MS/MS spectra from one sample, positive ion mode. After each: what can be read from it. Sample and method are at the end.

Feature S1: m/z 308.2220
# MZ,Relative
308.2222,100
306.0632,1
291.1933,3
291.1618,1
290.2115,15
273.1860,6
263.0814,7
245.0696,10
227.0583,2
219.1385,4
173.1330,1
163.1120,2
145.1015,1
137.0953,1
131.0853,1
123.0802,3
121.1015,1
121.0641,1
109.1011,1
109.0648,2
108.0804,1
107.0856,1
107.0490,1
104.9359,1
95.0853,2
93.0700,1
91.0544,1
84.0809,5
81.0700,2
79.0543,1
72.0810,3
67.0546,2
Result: Tentative composition C18H30NO3+. RT = 3.2 min.
Peaks: 67.0546 C5H7+; 72.0810 C4H10N+; 79.0543 C6H7+; 81.0700 C6H9+; 84.0809 C5H10N+; 91.0544 C7H7+; 93.0700 C7H9+; 95.0853 C7H11+; 107.0490 C7H7O+; 107.0856 C8H11+; 108.0804 C7H10N+; 109.0648 C7H9O+; 109.1011 C8H13+; 121.0641 C8H9O+; 121.1015 C9H13+; 123.0802 C8H11O+; 131.0853 C10H11+; 137.0953 C9H13O+; 145.1015 C11H13+; 163.1120 C11H15O+; 173.1330 C13H17+; 219.1385 C14H19O2+ (C4H11NO lost); 273.1860 C18H25O2+ (H2O + NH3 lost); 290.2115 C18H28NO2+ (H2O lost); 308.2222 C18H30NO3+ precursor

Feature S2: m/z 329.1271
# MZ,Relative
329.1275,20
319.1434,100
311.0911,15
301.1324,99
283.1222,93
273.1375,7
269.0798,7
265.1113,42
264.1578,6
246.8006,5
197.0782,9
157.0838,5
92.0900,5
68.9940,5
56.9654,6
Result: Precursor loses CO to 301.1324, CH2O2 to 283.1222, CH2O2 + H2O to 265.1113. Formula: undetermined. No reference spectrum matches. RT = 2.9 min

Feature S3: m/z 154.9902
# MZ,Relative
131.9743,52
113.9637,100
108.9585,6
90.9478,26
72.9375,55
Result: Likely inorganic or metal-containing ion. RT = 3.1 min

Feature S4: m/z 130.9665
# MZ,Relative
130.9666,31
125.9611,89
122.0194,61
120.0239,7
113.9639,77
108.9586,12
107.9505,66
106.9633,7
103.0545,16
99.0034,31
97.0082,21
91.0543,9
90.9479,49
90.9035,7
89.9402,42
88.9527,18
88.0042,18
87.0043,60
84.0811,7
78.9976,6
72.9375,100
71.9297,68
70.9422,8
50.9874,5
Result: Reads as iron adduct ion (FeC2H5NO2+). RT = 2.8 min

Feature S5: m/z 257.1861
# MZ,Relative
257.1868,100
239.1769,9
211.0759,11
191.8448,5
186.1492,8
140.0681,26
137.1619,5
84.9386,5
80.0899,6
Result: Tentative composition C13H25N2O3+. A better scan would help confirm this. RT = 3.0 min

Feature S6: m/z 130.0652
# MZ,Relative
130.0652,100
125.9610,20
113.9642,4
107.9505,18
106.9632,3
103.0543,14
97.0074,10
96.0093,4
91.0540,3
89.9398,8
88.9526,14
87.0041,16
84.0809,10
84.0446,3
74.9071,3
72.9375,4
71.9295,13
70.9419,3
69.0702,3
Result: Tentative composition C9H8N+. RT = 3.1 min

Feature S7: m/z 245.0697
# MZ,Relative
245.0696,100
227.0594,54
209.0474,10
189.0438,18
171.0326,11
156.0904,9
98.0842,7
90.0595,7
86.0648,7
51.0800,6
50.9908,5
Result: Likely metal adduct ion. RT = 3.2 min

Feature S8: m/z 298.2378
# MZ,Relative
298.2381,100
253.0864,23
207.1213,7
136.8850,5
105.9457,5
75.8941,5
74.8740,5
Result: Tentative composition C17H32NO3+. A better scan would help confirm this. RT = 3.0 min

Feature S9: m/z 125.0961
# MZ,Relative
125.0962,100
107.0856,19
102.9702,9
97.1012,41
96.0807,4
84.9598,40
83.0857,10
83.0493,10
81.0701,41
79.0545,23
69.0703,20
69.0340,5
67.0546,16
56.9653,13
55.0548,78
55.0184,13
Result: Ion C8H13O+, likely [M+H]+ of C8H12O; structure open. RT = 3.2 min.
Peaks: 55.0184 C3H3O+ (C5H10 lost); 55.0548 C4H7+ (C4H6O lost); 67.0546 C5H7+ (C3H6O lost); 69.0340 C4H5O+ (C4H8 lost); 69.0703 C5H9+ (C3H4O lost); 79.0545 C6H7+ (C2H6O lost); 81.0701 C6H9+ (C2H4O lost); 83.0493 C5H7O+ (C3H6 lost); 83.0857 C6H11+ (C2H2O lost); 97.1012 C7H13+ (CO lost); 107.0856 C8H11+ (H2O lost); 125.0962 C8H13O+ precursor

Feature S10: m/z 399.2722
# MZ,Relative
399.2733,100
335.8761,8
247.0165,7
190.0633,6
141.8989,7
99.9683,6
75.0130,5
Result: Tentative composition C20H40NaO6+. A better scan would help confirm this. RT = 3.1 min

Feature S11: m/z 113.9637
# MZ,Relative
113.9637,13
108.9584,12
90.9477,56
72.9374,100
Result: Reads as iron adduct ion (FeC2H4NO+). RT = 3.2 min

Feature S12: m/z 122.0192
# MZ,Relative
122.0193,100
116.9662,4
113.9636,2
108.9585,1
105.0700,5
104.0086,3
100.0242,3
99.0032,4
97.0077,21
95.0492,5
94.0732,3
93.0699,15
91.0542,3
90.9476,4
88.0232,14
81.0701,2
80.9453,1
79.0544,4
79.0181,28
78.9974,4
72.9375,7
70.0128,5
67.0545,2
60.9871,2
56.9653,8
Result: Precursor loses H2O to 104.0086. Formula: undetermined. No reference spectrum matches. RT = 3.0 min

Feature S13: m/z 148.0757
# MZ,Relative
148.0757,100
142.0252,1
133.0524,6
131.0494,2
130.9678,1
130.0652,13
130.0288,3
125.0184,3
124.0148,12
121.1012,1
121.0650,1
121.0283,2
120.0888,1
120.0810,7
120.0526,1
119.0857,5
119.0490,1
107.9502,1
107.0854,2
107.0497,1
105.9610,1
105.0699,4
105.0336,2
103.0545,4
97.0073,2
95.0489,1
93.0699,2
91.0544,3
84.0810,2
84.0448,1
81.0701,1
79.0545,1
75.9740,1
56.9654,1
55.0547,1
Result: Ion C9H10NO+, likely [M+H]+ of C9H9NO; structure open. RT = 3.1 min.
Ranked candidates for C9H9NO [M+H]+: 0.18 3-methyl-2-oxindole, CC1C(O)=Nc2ccccc21; 0.04 Indole-3-carbinol, OCc1c[nH]c2ccccc12; 0.78 something else
Peaks: 55.0547 C4H7+ (C5H3NO lost); 79.0545 C6H7+ (C3H3NO lost); 81.0701 C6H9+ (C3HNO lost); 84.0448 C4H6NO+ (C5H4 lost); 91.0544 C7H7+ (C2H3NO lost); 93.0699 C7H9+ (C2HNO lost); 95.0489 C6H7O+ (C3H3N lost); 103.0545 C8H7+ (CH3NO lost); 105.0336 C7H5O+ (C2H5N lost); 105.0699 C8H9+ (HNCO lost); 107.0497 C7H7O+ (C2H3N lost); 119.0490 C8H7O+ (CH3N lost); 120.0810 C8H10N+ (CO lost); 121.0650 C8H9O+ (HCN lost); 130.0652 C9H8N+ (H2O lost); 131.0494 C9H7O+ (NH3 lost); 133.0524 C8H7NO+•; 148.0757 C9H10NO+ precursor

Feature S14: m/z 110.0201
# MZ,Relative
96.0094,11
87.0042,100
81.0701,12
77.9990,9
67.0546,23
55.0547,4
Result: Formula: undetermined. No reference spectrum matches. RT = 3.0 min

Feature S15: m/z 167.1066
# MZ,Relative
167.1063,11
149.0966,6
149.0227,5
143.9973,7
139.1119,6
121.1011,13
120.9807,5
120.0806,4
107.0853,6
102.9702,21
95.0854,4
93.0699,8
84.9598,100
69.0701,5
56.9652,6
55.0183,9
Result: The ion is C10H15O2+. Much of the strong signal is not assigned to this ion. RT = 3.1 min

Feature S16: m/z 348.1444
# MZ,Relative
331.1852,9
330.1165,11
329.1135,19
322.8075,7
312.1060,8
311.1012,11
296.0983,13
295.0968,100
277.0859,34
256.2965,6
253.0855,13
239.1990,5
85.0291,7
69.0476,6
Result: Ion C18H22NO6+, likely [M+NH4]+ of C18H18O6; structure open. RT = 3.2 min.
Ranked candidates for C18H18O6 [M+NH4]+: 0.11 O=C(O)CCc1ccc(O)c(-c2cc(CCC(=O)O)ccc2O)c1; 0.89 something else
Peaks: 85.0291 C4H5O2+; 253.0855 C16H13O3+ (C2H9NO3 lost); 277.0859 C18H13O3+ (H9NO3 lost); 295.0968 C18H15O4+ (2 H2O + NH3 lost)

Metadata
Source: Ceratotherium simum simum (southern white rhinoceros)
Instrument: Q Exactive
Preparation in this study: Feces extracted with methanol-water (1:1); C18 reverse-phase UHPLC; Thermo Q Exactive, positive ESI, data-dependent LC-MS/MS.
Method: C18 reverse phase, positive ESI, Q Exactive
Health: healthy
Setting: zoo
Extract: methanol-water (1:1)
Latitude and longitude as deposited: 32.88 N, 117.23 W
Sex: female
Material: feces
Title: SD Zoo - Rhino fecal samples 2019
Tags: Rhino, fecal
Repository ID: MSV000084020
